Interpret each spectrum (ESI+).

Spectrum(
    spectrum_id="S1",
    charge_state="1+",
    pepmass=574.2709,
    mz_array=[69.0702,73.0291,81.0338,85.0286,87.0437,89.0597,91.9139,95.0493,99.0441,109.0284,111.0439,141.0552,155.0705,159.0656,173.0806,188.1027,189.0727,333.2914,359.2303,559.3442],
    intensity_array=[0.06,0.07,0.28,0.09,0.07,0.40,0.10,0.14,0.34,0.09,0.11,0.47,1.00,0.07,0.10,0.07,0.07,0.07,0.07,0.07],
    ion=["C5H9+","C3H5O2+","C5H5O+","C4H5O2+","C4H7O2+","C4H9O2+","","C6H7O+","C5H7O2+","C6H5O2+","C6H7O2+","C7H9O3+","C8H11O3+","C7H11O4+","C8H13O4+","","","","",""]
)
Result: Likely formula C23H40O15 ([M+NH4]+, ion C23H44NO15+). Eluted at 4.3 min.

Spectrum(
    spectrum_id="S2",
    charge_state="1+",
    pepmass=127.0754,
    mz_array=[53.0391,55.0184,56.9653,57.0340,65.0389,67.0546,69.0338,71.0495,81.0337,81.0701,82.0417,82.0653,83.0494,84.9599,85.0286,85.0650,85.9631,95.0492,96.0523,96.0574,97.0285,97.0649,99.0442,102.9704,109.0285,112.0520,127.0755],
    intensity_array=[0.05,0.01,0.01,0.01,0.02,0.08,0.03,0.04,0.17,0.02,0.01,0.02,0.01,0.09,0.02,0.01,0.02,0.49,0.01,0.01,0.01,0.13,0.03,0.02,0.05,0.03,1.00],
    ion=["C4H5+ (loss of C3H6O2)","","","","C5H5+ (loss of C2H6O2)","C5H7+ (loss of C2H4O2)","C4H5O+ (loss of C3H6O)","C4H7O+ (loss of C3H4O)","C5H5O+ (loss of C2H6O)","C6H9+ (loss of CH2O2)","","","","","C4H5O2+ (loss of C3H6)","","","C6H7O+ (loss of CH4O)","","","","C6H9O+ (loss of CH2O)","C5H7O2+ (loss of C2H4)","","","","C7H11O2+ (precursor)"]
)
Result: Likely formula C7H10O2 ([M+H]+, ion C7H11O2+). Eluted at 4.3 min.

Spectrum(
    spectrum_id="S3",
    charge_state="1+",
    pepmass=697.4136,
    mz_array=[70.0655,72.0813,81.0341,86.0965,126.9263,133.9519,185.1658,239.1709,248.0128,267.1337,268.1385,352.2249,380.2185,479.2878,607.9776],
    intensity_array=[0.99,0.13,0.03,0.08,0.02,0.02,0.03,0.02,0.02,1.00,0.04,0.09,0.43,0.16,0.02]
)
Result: By mass alone: 86.0965 C5H12N+, 72.0813 C4H10N+, 70.0655 C4H8N+. Eluted at 4.3 min.

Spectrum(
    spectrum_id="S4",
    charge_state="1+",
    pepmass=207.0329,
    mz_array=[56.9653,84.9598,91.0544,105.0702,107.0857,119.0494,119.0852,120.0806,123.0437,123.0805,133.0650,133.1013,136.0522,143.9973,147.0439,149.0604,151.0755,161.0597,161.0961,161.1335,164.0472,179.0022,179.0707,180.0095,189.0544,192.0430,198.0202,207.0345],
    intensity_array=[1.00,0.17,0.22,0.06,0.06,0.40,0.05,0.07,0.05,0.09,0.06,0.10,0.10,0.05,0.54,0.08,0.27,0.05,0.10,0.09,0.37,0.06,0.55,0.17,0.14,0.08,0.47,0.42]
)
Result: Likely calcium adduct ion: CaC9H11O3+. Eluted at 4.2 min.

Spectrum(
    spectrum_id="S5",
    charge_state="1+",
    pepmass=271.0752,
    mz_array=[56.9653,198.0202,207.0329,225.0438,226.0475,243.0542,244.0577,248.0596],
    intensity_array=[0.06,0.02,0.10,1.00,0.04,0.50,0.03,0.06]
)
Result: Reads as siloxane background ion. Eluted at 4.2 min.

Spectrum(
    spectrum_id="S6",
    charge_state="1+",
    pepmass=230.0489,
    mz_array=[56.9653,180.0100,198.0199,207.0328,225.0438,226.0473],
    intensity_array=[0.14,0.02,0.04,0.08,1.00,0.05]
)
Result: Reads as siloxane background ion. Eluted at 4.2 min.

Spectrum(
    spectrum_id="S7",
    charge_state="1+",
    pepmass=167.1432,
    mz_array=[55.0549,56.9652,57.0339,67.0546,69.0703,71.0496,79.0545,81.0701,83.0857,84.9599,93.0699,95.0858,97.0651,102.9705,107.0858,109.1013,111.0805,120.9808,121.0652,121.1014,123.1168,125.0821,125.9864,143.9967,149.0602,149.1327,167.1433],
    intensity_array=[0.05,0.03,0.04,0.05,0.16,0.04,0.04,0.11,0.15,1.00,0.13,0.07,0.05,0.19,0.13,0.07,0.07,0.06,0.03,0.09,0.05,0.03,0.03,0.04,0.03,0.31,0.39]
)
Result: Composition C11H19O+; not identified further. Eluted at 4.3 min.

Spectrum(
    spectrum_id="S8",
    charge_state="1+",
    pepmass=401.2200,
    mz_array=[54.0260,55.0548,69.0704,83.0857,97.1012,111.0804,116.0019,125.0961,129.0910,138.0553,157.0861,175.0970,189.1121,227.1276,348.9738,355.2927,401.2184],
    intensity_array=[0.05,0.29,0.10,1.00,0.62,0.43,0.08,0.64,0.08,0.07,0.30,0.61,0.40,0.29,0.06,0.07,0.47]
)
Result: By mass alone: 157.0861 C8H13O3+, 138.0553 C7H8NO2+, 129.0910 C7H13O2+, 125.0961 C8H13O+, 111.0804 C7H11O+, 97.1012 C7H13+, 83.0857 C6H11+, 69.0704 C5H9+, 55.0548 C4H7+. Eluted at 4.4 min.

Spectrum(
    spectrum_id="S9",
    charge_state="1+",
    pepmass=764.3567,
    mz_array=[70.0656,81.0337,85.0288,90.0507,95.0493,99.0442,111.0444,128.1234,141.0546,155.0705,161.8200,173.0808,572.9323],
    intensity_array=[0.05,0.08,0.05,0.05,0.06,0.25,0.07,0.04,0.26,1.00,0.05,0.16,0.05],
    ion=["","C5H5O+","C4H5O2+","","C6H7O+","C5H7O2+","C6H7O2+","","C7H9O3+","C8H11O3+","","C8H13O4+",""]
)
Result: Likely formula C31H54O20 ([M+NH4]+, ion C31H58NO20+). A better scan would help confirm this. Eluted at 4.3 min.

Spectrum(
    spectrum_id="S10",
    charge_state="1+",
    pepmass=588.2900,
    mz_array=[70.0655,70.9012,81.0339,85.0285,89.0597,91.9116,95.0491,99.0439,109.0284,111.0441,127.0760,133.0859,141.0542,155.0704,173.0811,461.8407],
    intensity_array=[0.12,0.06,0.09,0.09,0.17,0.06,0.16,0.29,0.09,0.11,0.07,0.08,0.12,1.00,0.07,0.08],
    ion=["","","C5H5O+","C4H5O2+","C4H9O2+","","C6H7O+","C5H7O2+","C6H5O2+","C6H7O2+","C7H11O2+","C6H13O3+","C7H9O3+","C8H11O3+","C8H13O4+",""]
)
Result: Tentative composition C24H46NO15+. Eluted at 4.3 min.

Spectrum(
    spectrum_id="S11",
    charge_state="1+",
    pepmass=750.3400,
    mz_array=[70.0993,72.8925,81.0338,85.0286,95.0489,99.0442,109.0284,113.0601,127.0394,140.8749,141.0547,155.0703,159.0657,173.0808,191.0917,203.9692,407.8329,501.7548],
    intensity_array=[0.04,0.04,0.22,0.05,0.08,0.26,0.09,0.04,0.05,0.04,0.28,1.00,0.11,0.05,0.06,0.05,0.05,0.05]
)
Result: Candidate ion formulas, none certain: C30H56NO20+, score 0.69. Assuming C30H56NO20+: assigned ions: 191.0917 C8H15O5+, 173.0808 C8H13O4+, 159.0657 C7H11O4+, 155.0703 C8H11O3+, 141.0547 C7H9O3+, 127.0394 C6H7O3+, 113.0601 C6H9O2+, 109.0284 C6H5O2+, 99.0442 C5H7O2+, 95.0489 C6H7O+, 85.0286 C4H5O2+, 81.0338 C5H5O+. Eluted at 4.4 min.

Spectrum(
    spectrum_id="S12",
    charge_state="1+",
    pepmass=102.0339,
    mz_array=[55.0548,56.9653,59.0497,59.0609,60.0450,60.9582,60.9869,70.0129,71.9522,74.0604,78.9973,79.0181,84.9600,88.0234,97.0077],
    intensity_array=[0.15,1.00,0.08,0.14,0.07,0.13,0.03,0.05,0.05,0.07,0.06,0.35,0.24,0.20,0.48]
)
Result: No annotation. Eluted at 4.4 min.

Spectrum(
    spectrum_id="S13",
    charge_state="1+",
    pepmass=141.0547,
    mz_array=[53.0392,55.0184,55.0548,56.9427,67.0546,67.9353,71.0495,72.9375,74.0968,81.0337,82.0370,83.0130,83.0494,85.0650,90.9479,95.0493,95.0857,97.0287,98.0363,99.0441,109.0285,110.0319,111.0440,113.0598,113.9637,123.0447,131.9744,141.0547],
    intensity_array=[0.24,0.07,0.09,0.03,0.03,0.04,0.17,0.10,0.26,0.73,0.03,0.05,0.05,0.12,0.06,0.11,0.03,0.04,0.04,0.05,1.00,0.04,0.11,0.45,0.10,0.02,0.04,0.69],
    ion=["C4H5+ (loss of C3H4O3)","C3H3O+ (loss of C4H6O2)","C4H7+ (loss of C3H2O3)","","","","C4H7O+ (loss of C3H2O2)","","","C5H5O+ (loss of C2H4O2)","","C4H3O2+ (loss of C3H6O)","C5H7O+ (loss of C2H2O2)","C5H9O+ (loss of C2O2)","","C6H7O+ (loss of CH2O2)","","","","C5H7O2+ (loss of C2H2O)","C6H5O2+ (loss of CH4O)","","C6H7O2+ (loss of CH2O)","C6H9O2+ (loss of CO)","","","","C7H9O3+ (precursor)"]
)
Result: Likely formula C7H8O3 ([M+H]+, ion C7H9O3+). Eluted at 4.2 min.

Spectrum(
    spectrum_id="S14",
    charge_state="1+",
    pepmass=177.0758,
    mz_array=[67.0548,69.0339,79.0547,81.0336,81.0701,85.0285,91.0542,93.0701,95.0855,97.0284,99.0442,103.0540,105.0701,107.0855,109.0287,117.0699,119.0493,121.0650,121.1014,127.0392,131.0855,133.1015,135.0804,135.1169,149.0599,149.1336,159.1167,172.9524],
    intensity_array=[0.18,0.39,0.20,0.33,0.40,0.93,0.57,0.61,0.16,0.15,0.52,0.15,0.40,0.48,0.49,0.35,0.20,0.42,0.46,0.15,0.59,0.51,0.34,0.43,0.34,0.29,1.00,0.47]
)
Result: Tentative composition C7H13O5+. Eluted at 4.4 min.

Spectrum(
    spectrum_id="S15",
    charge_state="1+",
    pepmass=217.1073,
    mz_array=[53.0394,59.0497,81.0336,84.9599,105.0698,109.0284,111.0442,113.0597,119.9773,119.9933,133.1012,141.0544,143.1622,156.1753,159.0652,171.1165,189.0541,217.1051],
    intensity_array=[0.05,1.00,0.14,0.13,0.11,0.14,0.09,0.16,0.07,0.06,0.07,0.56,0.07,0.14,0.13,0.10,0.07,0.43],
    ion=["C4H5+","C3H7O+","C5H5O+","","C8H9+","C6H5O2+","C6H7O2+","C6H9O2+","","","","C7H9O3+ (loss of C3H8O2)","","","C7H11O4+ (loss of C3H6O)","","","C10H17O5+ (precursor)"]
)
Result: Likely formula C10H16O5 ([M+H]+, ion C10H17O5+). A better scan would help confirm this. Eluted at 4.2 min.

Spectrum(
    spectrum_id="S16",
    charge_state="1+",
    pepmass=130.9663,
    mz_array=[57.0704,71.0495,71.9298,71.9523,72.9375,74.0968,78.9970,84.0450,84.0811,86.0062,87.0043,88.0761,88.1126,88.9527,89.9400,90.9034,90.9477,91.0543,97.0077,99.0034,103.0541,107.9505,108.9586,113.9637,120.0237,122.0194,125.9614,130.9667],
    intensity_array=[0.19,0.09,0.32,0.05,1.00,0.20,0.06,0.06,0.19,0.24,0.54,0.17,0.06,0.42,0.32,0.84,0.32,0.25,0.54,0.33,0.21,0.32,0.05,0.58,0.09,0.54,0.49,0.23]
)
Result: Likely iron adduct ion: FeC2H5NO2+. Eluted at 4.3 min.

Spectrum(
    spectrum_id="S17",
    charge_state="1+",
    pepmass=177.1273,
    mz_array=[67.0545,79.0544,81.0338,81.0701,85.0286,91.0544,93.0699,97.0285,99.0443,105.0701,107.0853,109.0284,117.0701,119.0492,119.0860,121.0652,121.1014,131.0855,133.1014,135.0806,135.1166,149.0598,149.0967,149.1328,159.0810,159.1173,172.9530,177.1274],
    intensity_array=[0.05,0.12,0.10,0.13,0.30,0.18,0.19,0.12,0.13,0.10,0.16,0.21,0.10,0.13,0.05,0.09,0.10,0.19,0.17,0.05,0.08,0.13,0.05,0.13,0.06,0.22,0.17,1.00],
    ion=["C5H7+","C6H7+ (loss of C6H10O)","C5H5O+ (loss of C7H12)","C6H9+ (loss of C6H8O)","","C7H7+ (loss of C5H10O)","C7H9+ (loss of C5H8O)","","","C8H9+ (loss of C4H8O)","C8H11+ (loss of C4H6O)","","C9H9+ (loss of C3H8O)","C8H7O+ (loss of C4H10)","C9H11+ (loss of C3H6O)","C8H9O+ (loss of C4H8)","C9H13+ (loss of C3H4O)","C10H11+ (loss of C2H6O)","C10H13+ (loss of C2H4O)","C9H11O+ (loss of C3H6)","C10H15+ (loss of C2H2O)","","C10H13O+ (loss of C2H4)","C11H17+ (loss of CO)","","C12H15+ (loss of H2O)","","C12H17O+ (precursor)"]
)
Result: Composition C12H17O+; not identified further. Eluted at 4.4 min.

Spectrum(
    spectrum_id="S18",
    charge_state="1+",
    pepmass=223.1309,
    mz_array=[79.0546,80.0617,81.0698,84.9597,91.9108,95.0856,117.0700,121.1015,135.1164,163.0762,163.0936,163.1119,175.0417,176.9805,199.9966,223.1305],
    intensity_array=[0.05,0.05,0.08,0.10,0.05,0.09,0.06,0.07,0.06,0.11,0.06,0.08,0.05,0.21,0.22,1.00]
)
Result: Reads as inorganic or metal-containing ion. A better scan would help confirm this. Eluted at 4.3 min.

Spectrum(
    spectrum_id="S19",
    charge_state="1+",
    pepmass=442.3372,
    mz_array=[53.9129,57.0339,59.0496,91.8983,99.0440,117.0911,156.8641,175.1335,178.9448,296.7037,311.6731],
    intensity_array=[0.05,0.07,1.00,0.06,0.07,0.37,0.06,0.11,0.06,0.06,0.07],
    ion=["","C3H5O+","C3H7O+","","C5H7O2+","C6H13O2+","","C9H19O3+","","",""]
)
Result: [M+NH4]+ of C21H44O8, probably PPG (7), CC(O)COC(C)COC(C)COC(C)COC(C)COC(C)COC(C)CO. Eluted at 4.3 min.
Ranked candidates for C21H44O8 [M+NH4]+: PPG (7), CC(O)COC(C)COC(C)COC(C)COC(C)COC(C)COC(C)CO (0.83); CC(O)COCC(C)OCC(C)OCC(C)OCC(C)OCC(C)OCC(C)O (0.03); none of these (0.14)

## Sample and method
Source: Homo sapiens
MS platform: Q Exactive
Extract: 80% methanol
Time: 16:00 h
Material: saliva
Title: SEED - Saliva Dataset
